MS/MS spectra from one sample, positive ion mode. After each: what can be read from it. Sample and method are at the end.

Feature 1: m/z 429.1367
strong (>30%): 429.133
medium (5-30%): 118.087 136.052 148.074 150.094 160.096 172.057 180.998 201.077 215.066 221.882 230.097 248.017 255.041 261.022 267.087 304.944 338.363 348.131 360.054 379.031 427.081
Neutral losses: C6H10O5 to 267.087. Low-mass fragments fit 118.087 C5H12NO2+. No confident formula. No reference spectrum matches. Eluted at 0.5 min.

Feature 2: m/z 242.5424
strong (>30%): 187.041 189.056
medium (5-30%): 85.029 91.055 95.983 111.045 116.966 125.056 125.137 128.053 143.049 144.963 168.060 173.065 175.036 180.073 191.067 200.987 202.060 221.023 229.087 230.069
No confident formula. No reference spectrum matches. Eluted at 1.7 min.

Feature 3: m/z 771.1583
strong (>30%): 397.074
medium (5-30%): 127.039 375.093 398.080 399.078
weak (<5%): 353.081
Ion formula probably C30H36NaO22+. (p = 0.51). Eluted at 1.1 min.
Peaks:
127.039 = C6H7O3+

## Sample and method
Organism or sample type: Citrus sinensis
MS platform: maXis 4G
Study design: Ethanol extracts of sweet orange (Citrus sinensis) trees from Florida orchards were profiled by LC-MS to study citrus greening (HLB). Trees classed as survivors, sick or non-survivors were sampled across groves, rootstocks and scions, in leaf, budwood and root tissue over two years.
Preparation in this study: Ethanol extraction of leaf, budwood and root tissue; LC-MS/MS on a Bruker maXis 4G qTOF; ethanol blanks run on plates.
Sample metadata: setting: orchard grove; material: Roots; genotype: rootstock Cleopatra Mandarin; disease rating: 3; strain: Temple scion; extract: ethanol
Title: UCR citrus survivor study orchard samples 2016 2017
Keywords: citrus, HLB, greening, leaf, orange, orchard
